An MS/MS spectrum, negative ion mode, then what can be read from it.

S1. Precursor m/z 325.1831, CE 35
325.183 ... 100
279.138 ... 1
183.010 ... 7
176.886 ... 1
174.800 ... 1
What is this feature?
Best ion formula, uncertain: C18H29O3S-. It comes off at 1432 s.

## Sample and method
Organism or sample type: Mus musculus
MS platform: Thermo Q Exactive Orbitrap
This injection: genotype: Akita (diabetic dam); method: HILIC, polarity switching, 13C-glucose tracing; material: placenta; chromatography: HILIC; SeQuant ZIC-HILIC (150 x 2.1mm,5um)
Project: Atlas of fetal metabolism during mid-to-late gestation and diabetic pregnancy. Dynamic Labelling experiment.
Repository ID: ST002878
